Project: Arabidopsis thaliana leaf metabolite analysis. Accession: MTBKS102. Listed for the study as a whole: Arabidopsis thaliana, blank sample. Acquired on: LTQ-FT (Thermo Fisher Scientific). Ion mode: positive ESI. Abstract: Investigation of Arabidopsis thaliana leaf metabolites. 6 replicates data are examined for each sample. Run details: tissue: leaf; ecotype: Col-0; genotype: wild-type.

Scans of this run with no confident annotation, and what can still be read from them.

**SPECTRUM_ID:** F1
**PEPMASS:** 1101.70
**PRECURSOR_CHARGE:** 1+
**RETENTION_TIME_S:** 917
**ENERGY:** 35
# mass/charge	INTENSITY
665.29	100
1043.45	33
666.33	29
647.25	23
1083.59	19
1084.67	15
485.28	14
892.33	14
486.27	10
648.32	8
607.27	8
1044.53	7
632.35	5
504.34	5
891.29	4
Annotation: Tentatively Aureobasidin A, CCC(C)C1NC(=O)C2CCCN2C(=O)C(Cc2ccccc2)N(C)C(=O)C(Cc2ccccc2)NC(=O)C(C(C)C)N(C)C(=O)C(C(C)CC)OC(=O)C(C(C)(C)O)N(C)C(=O)C(CC(C)C)NC(=O)C(C(C)C)N(C)C1=O or a related isomer (C60H92N8O11, [M+H]+). This scan alone may not settle the call. Confidence 0.52.
Possible structures for C60H92N8O11 [M+H]+ (probability): 0.52 Aureobasidin A, CCC(C)C1NC(=O)C2CCCN2C(=O)C(Cc2ccccc2)N(C)C(=O)C(Cc2ccccc2)NC(=O)C(C(C)C)N(C)C(=O)C(C(C)CC)OC(=O)C(C(C)(C)O)N(C)C(=O)C(CC(C)C)NC(=O)C(C(C)C)N(C)C1=O; 0.03 CCC(C)C1OC(=O)C(C(C)(C)O)N(C)C(=O)C(CC(C)C)NC(=O)C(C(C)C)N(C)C(=O)C(CC(C)C)NC(=O)C2CCCN2C(=O)C(Cc2ccccc2)N(C)C(=O)C(Cc2ccccc2)NC(=O)C(C(C)C)N(C)C1=O; 0.45 something else

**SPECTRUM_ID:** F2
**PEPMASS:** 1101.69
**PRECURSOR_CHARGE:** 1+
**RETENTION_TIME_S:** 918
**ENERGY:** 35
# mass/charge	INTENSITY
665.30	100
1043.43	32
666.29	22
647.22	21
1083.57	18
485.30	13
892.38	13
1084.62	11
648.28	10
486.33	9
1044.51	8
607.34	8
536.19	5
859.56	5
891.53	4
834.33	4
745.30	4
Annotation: Tentatively Aureobasidin A, CCC(C)C1NC(=O)C2CCCN2C(=O)C(Cc2ccccc2)N(C)C(=O)C(Cc2ccccc2)NC(=O)C(C(C)C)N(C)C(=O)C(C(C)CC)OC(=O)C(C(C)(C)O)N(C)C(=O)C(CC(C)C)NC(=O)C(C(C)C)N(C)C1=O or a related isomer (C60H92N8O11, [M+H]+). This scan alone may not settle the call. Confidence 0.52.
Possible structures for C60H92N8O11 [M+H]+ (probability): 0.52 Aureobasidin A, CCC(C)C1NC(=O)C2CCCN2C(=O)C(Cc2ccccc2)N(C)C(=O)C(Cc2ccccc2)NC(=O)C(C(C)C)N(C)C(=O)C(C(C)CC)OC(=O)C(C(C)(C)O)N(C)C(=O)C(CC(C)C)NC(=O)C(C(C)C)N(C)C1=O; 0.03 CCC(C)C1OC(=O)C(C(C)(C)O)N(C)C(=O)C(CC(C)C)NC(=O)C(C(C)C)N(C)C(=O)C(CC(C)C)NC(=O)C2CCCN2C(=O)C(Cc2ccccc2)N(C)C(=O)C(Cc2ccccc2)NC(=O)C(C(C)C)N(C)C1=O; 0.45 something else

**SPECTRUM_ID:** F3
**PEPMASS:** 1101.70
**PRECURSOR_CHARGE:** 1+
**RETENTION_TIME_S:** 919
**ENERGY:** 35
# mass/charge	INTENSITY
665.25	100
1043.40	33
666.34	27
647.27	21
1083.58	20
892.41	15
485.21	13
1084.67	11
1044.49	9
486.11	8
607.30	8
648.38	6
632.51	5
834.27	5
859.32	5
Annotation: Tentatively Aureobasidin A, CCC(C)C1NC(=O)C2CCCN2C(=O)C(Cc2ccccc2)N(C)C(=O)C(Cc2ccccc2)NC(=O)C(C(C)C)N(C)C(=O)C(C(C)CC)OC(=O)C(C(C)(C)O)N(C)C(=O)C(CC(C)C)NC(=O)C(C(C)C)N(C)C1=O or a related isomer (C60H92N8O11, [M+H]+). This scan alone may not settle the call. Confidence 0.52.
Possible structures for C60H92N8O11 [M+H]+ (probability): 0.52 Aureobasidin A, CCC(C)C1NC(=O)C2CCCN2C(=O)C(Cc2ccccc2)N(C)C(=O)C(Cc2ccccc2)NC(=O)C(C(C)C)N(C)C(=O)C(C(C)CC)OC(=O)C(C(C)(C)O)N(C)C(=O)C(CC(C)C)NC(=O)C(C(C)C)N(C)C1=O; 0.03 CCC(C)C1OC(=O)C(C(C)(C)O)N(C)C(=O)C(CC(C)C)NC(=O)C(C(C)C)N(C)C(=O)C(CC(C)C)NC(=O)C2CCCN2C(=O)C(Cc2ccccc2)N(C)C(=O)C(Cc2ccccc2)NC(=O)C(C(C)C)N(C)C1=O; 0.45 something else

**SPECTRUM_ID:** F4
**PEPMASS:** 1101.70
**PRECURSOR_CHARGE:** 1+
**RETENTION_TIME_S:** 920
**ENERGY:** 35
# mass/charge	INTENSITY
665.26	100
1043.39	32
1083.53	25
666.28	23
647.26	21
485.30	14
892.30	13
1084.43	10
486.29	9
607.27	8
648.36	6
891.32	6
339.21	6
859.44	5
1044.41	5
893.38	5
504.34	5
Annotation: Tentatively Aureobasidin A, CCC(C)C1NC(=O)C2CCCN2C(=O)C(Cc2ccccc2)N(C)C(=O)C(Cc2ccccc2)NC(=O)C(C(C)C)N(C)C(=O)C(C(C)CC)OC(=O)C(C(C)(C)O)N(C)C(=O)C(CC(C)C)NC(=O)C(C(C)C)N(C)C1=O or a related isomer (C60H92N8O11, [M+H]+). This scan alone may not settle the call. Confidence 0.52.
Possible structures for C60H92N8O11 [M+H]+ (probability): 0.52 Aureobasidin A, CCC(C)C1NC(=O)C2CCCN2C(=O)C(Cc2ccccc2)N(C)C(=O)C(Cc2ccccc2)NC(=O)C(C(C)C)N(C)C(=O)C(C(C)CC)OC(=O)C(C(C)(C)O)N(C)C(=O)C(CC(C)C)NC(=O)C(C(C)C)N(C)C1=O; 0.03 CCC(C)C1OC(=O)C(C(C)(C)O)N(C)C(=O)C(CC(C)C)NC(=O)C(C(C)C)N(C)C(=O)C(CC(C)C)NC(=O)C2CCCN2C(=O)C(Cc2ccccc2)N(C)C(=O)C(Cc2ccccc2)NC(=O)C(C(C)C)N(C)C1=O; 0.45 something else

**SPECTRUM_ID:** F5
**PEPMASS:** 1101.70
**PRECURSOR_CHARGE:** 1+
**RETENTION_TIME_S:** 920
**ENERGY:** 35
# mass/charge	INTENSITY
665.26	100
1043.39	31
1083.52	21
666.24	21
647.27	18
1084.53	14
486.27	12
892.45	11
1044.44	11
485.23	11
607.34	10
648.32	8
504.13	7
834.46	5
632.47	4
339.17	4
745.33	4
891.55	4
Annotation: Tentatively Aureobasidin A, CCC(C)C1NC(=O)C2CCCN2C(=O)C(Cc2ccccc2)N(C)C(=O)C(Cc2ccccc2)NC(=O)C(C(C)C)N(C)C(=O)C(C(C)CC)OC(=O)C(C(C)(C)O)N(C)C(=O)C(CC(C)C)NC(=O)C(C(C)C)N(C)C1=O or a related isomer (C60H92N8O11, [M+H]+). This scan alone may not settle the call. Confidence 0.52.
Possible structures for C60H92N8O11 [M+H]+ (probability): 0.52 Aureobasidin A, CCC(C)C1NC(=O)C2CCCN2C(=O)C(Cc2ccccc2)N(C)C(=O)C(Cc2ccccc2)NC(=O)C(C(C)C)N(C)C(=O)C(C(C)CC)OC(=O)C(C(C)(C)O)N(C)C(=O)C(CC(C)C)NC(=O)C(C(C)C)N(C)C1=O; 0.03 CCC(C)C1OC(=O)C(C(C)(C)O)N(C)C(=O)C(CC(C)C)NC(=O)C(C(C)C)N(C)C(=O)C(CC(C)C)NC(=O)C2CCCN2C(=O)C(Cc2ccccc2)N(C)C(=O)C(Cc2ccccc2)NC(=O)C(C(C)C)N(C)C1=O; 0.45 something else

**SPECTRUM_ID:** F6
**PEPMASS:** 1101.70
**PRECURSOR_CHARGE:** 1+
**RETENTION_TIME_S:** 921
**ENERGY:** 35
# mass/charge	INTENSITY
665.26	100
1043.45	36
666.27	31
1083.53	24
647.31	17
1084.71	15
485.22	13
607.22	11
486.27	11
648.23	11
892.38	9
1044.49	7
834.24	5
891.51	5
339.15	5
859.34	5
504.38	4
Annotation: Tentatively Aureobasidin A, CCC(C)C1NC(=O)C2CCCN2C(=O)C(Cc2ccccc2)N(C)C(=O)C(Cc2ccccc2)NC(=O)C(C(C)C)N(C)C(=O)C(C(C)CC)OC(=O)C(C(C)(C)O)N(C)C(=O)C(CC(C)C)NC(=O)C(C(C)C)N(C)C1=O or a related isomer (C60H92N8O11, [M+H]+). This scan alone may not settle the call. Confidence 0.52.
Possible structures for C60H92N8O11 [M+H]+ (probability): 0.52 Aureobasidin A, CCC(C)C1NC(=O)C2CCCN2C(=O)C(Cc2ccccc2)N(C)C(=O)C(Cc2ccccc2)NC(=O)C(C(C)C)N(C)C(=O)C(C(C)CC)OC(=O)C(C(C)(C)O)N(C)C(=O)C(CC(C)C)NC(=O)C(C(C)C)N(C)C1=O; 0.03 CCC(C)C1OC(=O)C(C(C)(C)O)N(C)C(=O)C(CC(C)C)NC(=O)C(C(C)C)N(C)C(=O)C(CC(C)C)NC(=O)C2CCCN2C(=O)C(Cc2ccccc2)N(C)C(=O)C(Cc2ccccc2)NC(=O)C(C(C)C)N(C)C1=O; 0.45 something else

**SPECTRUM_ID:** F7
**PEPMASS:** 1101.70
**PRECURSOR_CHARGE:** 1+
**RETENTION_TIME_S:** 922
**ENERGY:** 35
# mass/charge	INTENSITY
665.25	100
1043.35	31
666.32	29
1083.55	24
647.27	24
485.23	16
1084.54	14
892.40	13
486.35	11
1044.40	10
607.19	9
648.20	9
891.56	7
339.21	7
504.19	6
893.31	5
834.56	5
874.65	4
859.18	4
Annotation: Tentatively Aureobasidin A, CCC(C)C1NC(=O)C2CCCN2C(=O)C(Cc2ccccc2)N(C)C(=O)C(Cc2ccccc2)NC(=O)C(C(C)C)N(C)C(=O)C(C(C)CC)OC(=O)C(C(C)(C)O)N(C)C(=O)C(CC(C)C)NC(=O)C(C(C)C)N(C)C1=O or a related isomer (C60H92N8O11, [M+H]+). This scan alone may not settle the call. Confidence 0.52.
Possible structures for C60H92N8O11 [M+H]+ (probability): 0.52 Aureobasidin A, CCC(C)C1NC(=O)C2CCCN2C(=O)C(Cc2ccccc2)N(C)C(=O)C(Cc2ccccc2)NC(=O)C(C(C)C)N(C)C(=O)C(C(C)CC)OC(=O)C(C(C)(C)O)N(C)C(=O)C(CC(C)C)NC(=O)C(C(C)C)N(C)C1=O; 0.03 CCC(C)C1OC(=O)C(C(C)(C)O)N(C)C(=O)C(CC(C)C)NC(=O)C(C(C)C)N(C)C(=O)C(CC(C)C)NC(=O)C2CCCN2C(=O)C(Cc2ccccc2)N(C)C(=O)C(Cc2ccccc2)NC(=O)C(C(C)C)N(C)C1=O; 0.45 something else

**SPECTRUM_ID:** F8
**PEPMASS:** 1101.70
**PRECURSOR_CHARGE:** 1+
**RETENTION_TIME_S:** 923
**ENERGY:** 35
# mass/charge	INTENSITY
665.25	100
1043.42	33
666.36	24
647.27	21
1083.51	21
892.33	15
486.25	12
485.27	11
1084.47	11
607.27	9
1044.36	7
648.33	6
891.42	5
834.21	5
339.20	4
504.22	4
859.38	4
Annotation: Tentatively Aureobasidin A, CCC(C)C1NC(=O)C2CCCN2C(=O)C(Cc2ccccc2)N(C)C(=O)C(Cc2ccccc2)NC(=O)C(C(C)C)N(C)C(=O)C(C(C)CC)OC(=O)C(C(C)(C)O)N(C)C(=O)C(CC(C)C)NC(=O)C(C(C)C)N(C)C1=O or a related isomer (C60H92N8O11, [M+H]+). This scan alone may not settle the call. Confidence 0.52.
Possible structures for C60H92N8O11 [M+H]+ (probability): 0.52 Aureobasidin A, CCC(C)C1NC(=O)C2CCCN2C(=O)C(Cc2ccccc2)N(C)C(=O)C(Cc2ccccc2)NC(=O)C(C(C)C)N(C)C(=O)C(C(C)CC)OC(=O)C(C(C)(C)O)N(C)C(=O)C(CC(C)C)NC(=O)C(C(C)C)N(C)C1=O; 0.03 CCC(C)C1OC(=O)C(C(C)(C)O)N(C)C(=O)C(CC(C)C)NC(=O)C(C(C)C)N(C)C(=O)C(CC(C)C)NC(=O)C2CCCN2C(=O)C(Cc2ccccc2)N(C)C(=O)C(Cc2ccccc2)NC(=O)C(C(C)C)N(C)C1=O; 0.45 something else

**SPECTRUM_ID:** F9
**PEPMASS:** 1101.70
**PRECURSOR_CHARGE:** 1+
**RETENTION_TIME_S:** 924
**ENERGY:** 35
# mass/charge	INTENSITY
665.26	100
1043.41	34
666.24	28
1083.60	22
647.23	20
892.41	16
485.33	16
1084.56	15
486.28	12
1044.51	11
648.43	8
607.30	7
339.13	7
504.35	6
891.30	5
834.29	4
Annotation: Tentatively Aureobasidin A, CCC(C)C1NC(=O)C2CCCN2C(=O)C(Cc2ccccc2)N(C)C(=O)C(Cc2ccccc2)NC(=O)C(C(C)C)N(C)C(=O)C(C(C)CC)OC(=O)C(C(C)(C)O)N(C)C(=O)C(CC(C)C)NC(=O)C(C(C)C)N(C)C1=O or a related isomer (C60H92N8O11, [M+H]+). This scan alone may not settle the call. Confidence 0.52.
Possible structures for C60H92N8O11 [M+H]+ (probability): 0.52 Aureobasidin A, CCC(C)C1NC(=O)C2CCCN2C(=O)C(Cc2ccccc2)N(C)C(=O)C(Cc2ccccc2)NC(=O)C(C(C)C)N(C)C(=O)C(C(C)CC)OC(=O)C(C(C)(C)O)N(C)C(=O)C(CC(C)C)NC(=O)C(C(C)C)N(C)C1=O; 0.03 CCC(C)C1OC(=O)C(C(C)(C)O)N(C)C(=O)C(CC(C)C)NC(=O)C(C(C)C)N(C)C(=O)C(CC(C)C)NC(=O)C2CCCN2C(=O)C(Cc2ccccc2)N(C)C(=O)C(Cc2ccccc2)NC(=O)C(C(C)C)N(C)C1=O; 0.45 something else

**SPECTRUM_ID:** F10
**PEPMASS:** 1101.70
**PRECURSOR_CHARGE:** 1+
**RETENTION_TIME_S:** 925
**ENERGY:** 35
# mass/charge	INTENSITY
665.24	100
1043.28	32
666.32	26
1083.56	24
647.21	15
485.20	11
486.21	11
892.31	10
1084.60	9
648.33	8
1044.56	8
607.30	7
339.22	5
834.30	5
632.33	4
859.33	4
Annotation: Tentatively Aureobasidin A, CCC(C)C1NC(=O)C2CCCN2C(=O)C(Cc2ccccc2)N(C)C(=O)C(Cc2ccccc2)NC(=O)C(C(C)C)N(C)C(=O)C(C(C)CC)OC(=O)C(C(C)(C)O)N(C)C(=O)C(CC(C)C)NC(=O)C(C(C)C)N(C)C1=O or a related isomer (C60H92N8O11, [M+H]+). This scan alone may not settle the call. Confidence 0.52.
Possible structures for C60H92N8O11 [M+H]+ (probability): 0.52 Aureobasidin A, CCC(C)C1NC(=O)C2CCCN2C(=O)C(Cc2ccccc2)N(C)C(=O)C(Cc2ccccc2)NC(=O)C(C(C)C)N(C)C(=O)C(C(C)CC)OC(=O)C(C(C)(C)O)N(C)C(=O)C(CC(C)C)NC(=O)C(C(C)C)N(C)C1=O; 0.03 CCC(C)C1OC(=O)C(C(C)(C)O)N(C)C(=O)C(CC(C)C)NC(=O)C(C(C)C)N(C)C(=O)C(CC(C)C)NC(=O)C2CCCN2C(=O)C(Cc2ccccc2)N(C)C(=O)C(Cc2ccccc2)NC(=O)C(C(C)C)N(C)C1=O; 0.45 something else

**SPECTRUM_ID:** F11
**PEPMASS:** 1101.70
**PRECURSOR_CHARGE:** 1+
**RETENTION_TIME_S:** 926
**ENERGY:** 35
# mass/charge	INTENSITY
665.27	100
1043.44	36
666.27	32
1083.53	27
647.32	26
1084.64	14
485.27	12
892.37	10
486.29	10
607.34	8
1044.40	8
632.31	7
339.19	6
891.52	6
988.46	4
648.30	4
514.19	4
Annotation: Tentatively Aureobasidin A, CCC(C)C1NC(=O)C2CCCN2C(=O)C(Cc2ccccc2)N(C)C(=O)C(Cc2ccccc2)NC(=O)C(C(C)C)N(C)C(=O)C(C(C)CC)OC(=O)C(C(C)(C)O)N(C)C(=O)C(CC(C)C)NC(=O)C(C(C)C)N(C)C1=O or a related isomer (C60H92N8O11, [M+H]+). This scan alone may not settle the call. Confidence 0.52.
Possible structures for C60H92N8O11 [M+H]+ (probability): 0.52 Aureobasidin A, CCC(C)C1NC(=O)C2CCCN2C(=O)C(Cc2ccccc2)N(C)C(=O)C(Cc2ccccc2)NC(=O)C(C(C)C)N(C)C(=O)C(C(C)CC)OC(=O)C(C(C)(C)O)N(C)C(=O)C(CC(C)C)NC(=O)C(C(C)C)N(C)C1=O; 0.03 CCC(C)C1OC(=O)C(C(C)(C)O)N(C)C(=O)C(CC(C)C)NC(=O)C(C(C)C)N(C)C(=O)C(CC(C)C)NC(=O)C2CCCN2C(=O)C(Cc2ccccc2)N(C)C(=O)C(Cc2ccccc2)NC(=O)C(C(C)C)N(C)C1=O; 0.45 something else

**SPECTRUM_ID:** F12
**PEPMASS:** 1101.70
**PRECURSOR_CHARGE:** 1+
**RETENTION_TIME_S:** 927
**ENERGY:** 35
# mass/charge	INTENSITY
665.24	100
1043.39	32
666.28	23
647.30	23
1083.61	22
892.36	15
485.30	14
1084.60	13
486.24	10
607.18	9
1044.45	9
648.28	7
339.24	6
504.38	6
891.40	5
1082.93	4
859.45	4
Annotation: Tentatively Aureobasidin A, CCC(C)C1NC(=O)C2CCCN2C(=O)C(Cc2ccccc2)N(C)C(=O)C(Cc2ccccc2)NC(=O)C(C(C)C)N(C)C(=O)C(C(C)CC)OC(=O)C(C(C)(C)O)N(C)C(=O)C(CC(C)C)NC(=O)C(C(C)C)N(C)C1=O or a related isomer (C60H92N8O11, [M+H]+). This scan alone may not settle the call. Confidence 0.52.
Possible structures for C60H92N8O11 [M+H]+ (probability): 0.52 Aureobasidin A, CCC(C)C1NC(=O)C2CCCN2C(=O)C(Cc2ccccc2)N(C)C(=O)C(Cc2ccccc2)NC(=O)C(C(C)C)N(C)C(=O)C(C(C)CC)OC(=O)C(C(C)(C)O)N(C)C(=O)C(CC(C)C)NC(=O)C(C(C)C)N(C)C1=O; 0.03 CCC(C)C1OC(=O)C(C(C)(C)O)N(C)C(=O)C(CC(C)C)NC(=O)C(C(C)C)N(C)C(=O)C(CC(C)C)NC(=O)C2CCCN2C(=O)C(Cc2ccccc2)N(C)C(=O)C(Cc2ccccc2)NC(=O)C(C(C)C)N(C)C1=O; 0.45 something else

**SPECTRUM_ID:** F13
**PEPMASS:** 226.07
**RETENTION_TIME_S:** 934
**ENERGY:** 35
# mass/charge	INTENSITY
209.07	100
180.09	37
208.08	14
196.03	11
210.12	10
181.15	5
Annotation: Tentative composition C10H12NO5+. The call may need more than this one scan. Confidence 0.57.
Possible structures for C10H11NO5 [M+H]+ (probability): 0.30 3-carboxytyrosine, NC(Cc1ccc(O)c(C(=O)O)c1)C(=O)O; 0.70 something else

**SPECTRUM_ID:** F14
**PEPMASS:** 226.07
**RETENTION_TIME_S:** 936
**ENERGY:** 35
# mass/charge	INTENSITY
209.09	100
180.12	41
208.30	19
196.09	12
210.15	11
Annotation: Tentative composition C10H12NO5+. The call may need more than this one scan.

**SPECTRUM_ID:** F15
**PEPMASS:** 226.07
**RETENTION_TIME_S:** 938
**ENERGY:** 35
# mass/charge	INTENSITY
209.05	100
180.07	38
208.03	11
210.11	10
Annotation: Tentative composition C10H12NO5+. The call may need more than this one scan.

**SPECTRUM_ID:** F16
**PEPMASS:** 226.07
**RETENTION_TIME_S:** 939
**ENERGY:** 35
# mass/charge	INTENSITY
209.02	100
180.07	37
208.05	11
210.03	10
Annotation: Tentative composition C10H12NO5+. The call may need more than this one scan.

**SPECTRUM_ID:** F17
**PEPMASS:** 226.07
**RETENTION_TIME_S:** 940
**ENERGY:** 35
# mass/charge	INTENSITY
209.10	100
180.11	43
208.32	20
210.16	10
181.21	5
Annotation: Tentative composition C10H12NO5+. The call may need more than this one scan.

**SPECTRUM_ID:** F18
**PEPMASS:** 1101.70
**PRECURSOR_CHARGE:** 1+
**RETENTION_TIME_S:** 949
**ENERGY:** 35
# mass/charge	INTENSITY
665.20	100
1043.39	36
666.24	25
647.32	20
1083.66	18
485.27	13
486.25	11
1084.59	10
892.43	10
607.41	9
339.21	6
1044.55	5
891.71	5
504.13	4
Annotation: Tentatively Aureobasidin A, CCC(C)C1NC(=O)C2CCCN2C(=O)C(Cc2ccccc2)N(C)C(=O)C(Cc2ccccc2)NC(=O)C(C(C)C)N(C)C(=O)C(C(C)CC)OC(=O)C(C(C)(C)O)N(C)C(=O)C(CC(C)C)NC(=O)C(C(C)C)N(C)C1=O or a related isomer (C60H92N8O11, [M+H]+). This scan alone may not settle the call. Confidence 0.52.
Possible structures for C60H92N8O11 [M+H]+ (probability): 0.52 Aureobasidin A, CCC(C)C1NC(=O)C2CCCN2C(=O)C(Cc2ccccc2)N(C)C(=O)C(Cc2ccccc2)NC(=O)C(C(C)C)N(C)C(=O)C(C(C)CC)OC(=O)C(C(C)(C)O)N(C)C(=O)C(CC(C)C)NC(=O)C(C(C)C)N(C)C1=O; 0.04 CCC(C)C1OC(=O)C(C(C)(C)O)N(C)C(=O)C(CC(C)C)NC(=O)C(C(C)C)N(C)C(=O)C(CC(C)C)NC(=O)C2CCCN2C(=O)C(Cc2ccccc2)N(C)C(=O)C(Cc2ccccc2)NC(=O)C(C(C)C)N(C)C1=O; 0.44 something else

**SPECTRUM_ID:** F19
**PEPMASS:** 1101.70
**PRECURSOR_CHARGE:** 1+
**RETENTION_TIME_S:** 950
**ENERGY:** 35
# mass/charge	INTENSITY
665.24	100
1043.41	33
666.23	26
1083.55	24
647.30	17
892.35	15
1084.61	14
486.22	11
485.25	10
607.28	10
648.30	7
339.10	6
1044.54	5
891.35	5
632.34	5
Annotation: Tentatively Aureobasidin A, CCC(C)C1NC(=O)C2CCCN2C(=O)C(Cc2ccccc2)N(C)C(=O)C(Cc2ccccc2)NC(=O)C(C(C)C)N(C)C(=O)C(C(C)CC)OC(=O)C(C(C)(C)O)N(C)C(=O)C(CC(C)C)NC(=O)C(C(C)C)N(C)C1=O or a related isomer (C60H92N8O11, [M+H]+). This scan alone may not settle the call. Confidence 0.52.
Possible structures for C60H92N8O11 [M+H]+ (probability): 0.52 Aureobasidin A, CCC(C)C1NC(=O)C2CCCN2C(=O)C(Cc2ccccc2)N(C)C(=O)C(Cc2ccccc2)NC(=O)C(C(C)C)N(C)C(=O)C(C(C)CC)OC(=O)C(C(C)(C)O)N(C)C(=O)C(CC(C)C)NC(=O)C(C(C)C)N(C)C1=O; 0.05 CCC(C)C1OC(=O)C(C(C)(C)O)N(C)C(=O)C(CC(C)C)NC(=O)C(C(C)C)N(C)C(=O)C(CC(C)C)NC(=O)C2CCCN2C(=O)C(Cc2ccccc2)N(C)C(=O)C(Cc2ccccc2)NC(=O)C(C(C)C)N(C)C1=O; 0.04 CCC(C)C1N=C(O)C2CCCN2C(=O)C(C(O)c2ccccc2)N(C)C(=O)C(Cc2ccccc2)N=C(O)C(C(C)C)N(C)C(=O)C(C(C)CC)OC(=O)C(C(C)C)N(C)C(=O)C(CC(C)C)N=C(O)C(C(C)C)N(C)C1=O; 0.03 CCC(C)C1NC(=O)C2CCCN2C(=O)C(Cc2ccccc2)N(C)C(=O)C(Cc2ccccc2)NC(=O)C(C(C)C)N(C)C(=O)C(C(C)CC)OC(=O)C(C(C)CO)N(C)C(=O)C(CC(C)C)NC(=O)C(C(C)C)N(C)C1=O; 0.36 something else

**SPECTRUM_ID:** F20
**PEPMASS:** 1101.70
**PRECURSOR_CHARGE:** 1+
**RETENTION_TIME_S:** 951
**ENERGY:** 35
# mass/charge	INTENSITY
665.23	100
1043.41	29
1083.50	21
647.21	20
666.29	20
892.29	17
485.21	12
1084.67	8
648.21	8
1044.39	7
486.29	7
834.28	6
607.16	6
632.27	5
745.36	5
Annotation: Tentatively Aureobasidin A, CCC(C)C1NC(=O)C2CCCN2C(=O)C(Cc2ccccc2)N(C)C(=O)C(Cc2ccccc2)NC(=O)C(C(C)C)N(C)C(=O)C(C(C)CC)OC(=O)C(C(C)(C)O)N(C)C(=O)C(CC(C)C)NC(=O)C(C(C)C)N(C)C1=O or a related isomer (C60H92N8O11, [M+H]+). This scan alone may not settle the call. Confidence 0.52.
Possible structures for C60H92N8O11 [M+H]+ (probability): 0.52 Aureobasidin A, CCC(C)C1NC(=O)C2CCCN2C(=O)C(Cc2ccccc2)N(C)C(=O)C(Cc2ccccc2)NC(=O)C(C(C)C)N(C)C(=O)C(C(C)CC)OC(=O)C(C(C)(C)O)N(C)C(=O)C(CC(C)C)NC(=O)C(C(C)C)N(C)C1=O; 0.05 CCC(C)C1OC(=O)C(C(C)(C)O)N(C)C(=O)C(CC(C)C)NC(=O)C(C(C)C)N(C)C(=O)C(CC(C)C)NC(=O)C2CCCN2C(=O)C(Cc2ccccc2)N(C)C(=O)C(Cc2ccccc2)NC(=O)C(C(C)C)N(C)C1=O; 0.04 CCC(C)C1N=C(O)C2CCCN2C(=O)C(C(O)c2ccccc2)N(C)C(=O)C(Cc2ccccc2)N=C(O)C(C(C)C)N(C)C(=O)C(C(C)CC)OC(=O)C(C(C)C)N(C)C(=O)C(CC(C)C)N=C(O)C(C(C)C)N(C)C1=O; 0.03 CCC(C)C1NC(=O)C2CCCN2C(=O)C(Cc2ccccc2)N(C)C(=O)C(Cc2ccccc2)NC(=O)C(C(C)C)N(C)C(=O)C(C(C)CC)OC(=O)C(C(C)CO)N(C)C(=O)C(CC(C)C)NC(=O)C(C(C)C)N(C)C1=O; 0.36 something else

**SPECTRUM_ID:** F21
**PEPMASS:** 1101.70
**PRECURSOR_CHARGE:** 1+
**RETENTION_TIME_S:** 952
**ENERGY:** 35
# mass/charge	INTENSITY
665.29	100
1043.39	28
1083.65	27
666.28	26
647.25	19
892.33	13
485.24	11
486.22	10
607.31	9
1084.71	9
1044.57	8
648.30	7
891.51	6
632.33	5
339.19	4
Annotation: Tentatively Aureobasidin A, CCC(C)C1NC(=O)C2CCCN2C(=O)C(Cc2ccccc2)N(C)C(=O)C(Cc2ccccc2)NC(=O)C(C(C)C)N(C)C(=O)C(C(C)CC)OC(=O)C(C(C)(C)O)N(C)C(=O)C(CC(C)C)NC(=O)C(C(C)C)N(C)C1=O or a related isomer (C60H92N8O11, [M+H]+). This scan alone may not settle the call. Confidence 0.52.
Possible structures for C60H92N8O11 [M+H]+ (probability): 0.52 Aureobasidin A, CCC(C)C1NC(=O)C2CCCN2C(=O)C(Cc2ccccc2)N(C)C(=O)C(Cc2ccccc2)NC(=O)C(C(C)C)N(C)C(=O)C(C(C)CC)OC(=O)C(C(C)(C)O)N(C)C(=O)C(CC(C)C)NC(=O)C(C(C)C)N(C)C1=O; 0.04 CCC(C)C1OC(=O)C(C(C)(C)O)N(C)C(=O)C(CC(C)C)NC(=O)C(C(C)C)N(C)C(=O)C(CC(C)C)NC(=O)C2CCCN2C(=O)C(Cc2ccccc2)N(C)C(=O)C(Cc2ccccc2)NC(=O)C(C(C)C)N(C)C1=O; 0.44 something else

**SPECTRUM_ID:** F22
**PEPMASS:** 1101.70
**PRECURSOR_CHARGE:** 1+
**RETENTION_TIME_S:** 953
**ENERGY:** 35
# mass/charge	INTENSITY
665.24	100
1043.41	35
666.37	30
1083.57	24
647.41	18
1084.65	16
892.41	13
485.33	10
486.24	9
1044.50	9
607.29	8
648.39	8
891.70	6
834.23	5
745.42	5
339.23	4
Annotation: Tentatively Aureobasidin A, CCC(C)C1NC(=O)C2CCCN2C(=O)C(Cc2ccccc2)N(C)C(=O)C(Cc2ccccc2)NC(=O)C(C(C)C)N(C)C(=O)C(C(C)CC)OC(=O)C(C(C)(C)O)N(C)C(=O)C(CC(C)C)NC(=O)C(C(C)C)N(C)C1=O or a related isomer (C60H92N8O11, [M+H]+). This scan alone may not settle the call. Confidence 0.52.
Possible structures for C60H92N8O11 [M+H]+ (probability): 0.52 Aureobasidin A, CCC(C)C1NC(=O)C2CCCN2C(=O)C(Cc2ccccc2)N(C)C(=O)C(Cc2ccccc2)NC(=O)C(C(C)C)N(C)C(=O)C(C(C)CC)OC(=O)C(C(C)(C)O)N(C)C(=O)C(CC(C)C)NC(=O)C(C(C)C)N(C)C1=O; 0.04 CCC(C)C1OC(=O)C(C(C)(C)O)N(C)C(=O)C(CC(C)C)NC(=O)C(C(C)C)N(C)C(=O)C(CC(C)C)NC(=O)C2CCCN2C(=O)C(Cc2ccccc2)N(C)C(=O)C(Cc2ccccc2)NC(=O)C(C(C)C)N(C)C1=O; 0.44 something else
